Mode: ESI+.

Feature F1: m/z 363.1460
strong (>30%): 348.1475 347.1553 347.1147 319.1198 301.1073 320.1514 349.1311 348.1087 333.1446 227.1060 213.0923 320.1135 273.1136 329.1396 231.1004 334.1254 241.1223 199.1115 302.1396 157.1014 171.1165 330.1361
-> Reads as metal adduct ion. It comes off at 4.1 min.

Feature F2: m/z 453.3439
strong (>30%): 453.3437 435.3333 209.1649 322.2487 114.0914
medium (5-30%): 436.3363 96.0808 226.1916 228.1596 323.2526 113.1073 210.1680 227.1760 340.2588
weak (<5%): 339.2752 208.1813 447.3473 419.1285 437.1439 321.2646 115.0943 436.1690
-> Fragments with one fitting formula: 113.1073 C6H13N2+, 96.0808 C6H10N+. No confident formula. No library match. It comes off at 4.2 min.

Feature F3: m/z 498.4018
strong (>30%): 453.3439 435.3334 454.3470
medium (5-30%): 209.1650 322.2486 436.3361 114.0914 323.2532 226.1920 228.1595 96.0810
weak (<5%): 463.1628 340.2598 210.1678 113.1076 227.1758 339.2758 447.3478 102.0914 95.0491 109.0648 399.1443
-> Fragments with one fitting formula: 96.0810 C6H10N+. No confident formula. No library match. It comes off at 4.2 min.

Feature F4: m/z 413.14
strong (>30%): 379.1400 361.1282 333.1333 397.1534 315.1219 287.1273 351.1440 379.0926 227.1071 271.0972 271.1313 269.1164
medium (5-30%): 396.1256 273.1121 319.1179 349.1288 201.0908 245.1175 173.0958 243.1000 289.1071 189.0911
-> No confident formula. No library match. It comes off at 4.1 min.

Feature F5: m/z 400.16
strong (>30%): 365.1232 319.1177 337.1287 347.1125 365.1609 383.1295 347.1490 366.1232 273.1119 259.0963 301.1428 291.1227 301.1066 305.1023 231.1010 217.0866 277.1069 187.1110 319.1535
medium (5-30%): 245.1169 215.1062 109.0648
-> No confident formula. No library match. It comes off at 4.2 min.

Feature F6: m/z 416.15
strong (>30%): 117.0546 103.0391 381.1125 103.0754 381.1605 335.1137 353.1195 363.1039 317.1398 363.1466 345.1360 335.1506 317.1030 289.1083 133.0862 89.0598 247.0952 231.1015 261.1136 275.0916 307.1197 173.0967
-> Fragments with one fitting formula: 117.0546 C5H9O3+, 103.0391 C4H7O3+, 89.0598 C4H9O2+. No confident formula. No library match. It comes off at 4.1 min.

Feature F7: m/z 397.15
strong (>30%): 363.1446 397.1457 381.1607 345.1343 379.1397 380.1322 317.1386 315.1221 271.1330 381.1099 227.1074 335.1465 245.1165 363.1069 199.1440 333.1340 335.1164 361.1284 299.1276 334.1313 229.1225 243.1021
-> Reads as metal adduct ion. It comes off at 4.2 min.

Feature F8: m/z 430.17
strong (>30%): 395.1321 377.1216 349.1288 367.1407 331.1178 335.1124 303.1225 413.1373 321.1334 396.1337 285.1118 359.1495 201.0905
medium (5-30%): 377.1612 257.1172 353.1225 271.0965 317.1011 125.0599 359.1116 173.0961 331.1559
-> No confident formula. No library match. It comes off at 4.2 min.

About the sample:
Source given for the study: environmental samples
Acquired on: Q Exactive
Preparation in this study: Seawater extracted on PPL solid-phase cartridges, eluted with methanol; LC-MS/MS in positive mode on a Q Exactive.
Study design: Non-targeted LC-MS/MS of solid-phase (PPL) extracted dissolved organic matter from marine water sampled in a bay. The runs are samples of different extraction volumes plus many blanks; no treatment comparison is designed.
Method: positive mode
Extract: PPL solid-phase extraction
Material: seawater dissolved organic matter
Dataset: Marine DOM Hawaii K-Bay Survey
Tags: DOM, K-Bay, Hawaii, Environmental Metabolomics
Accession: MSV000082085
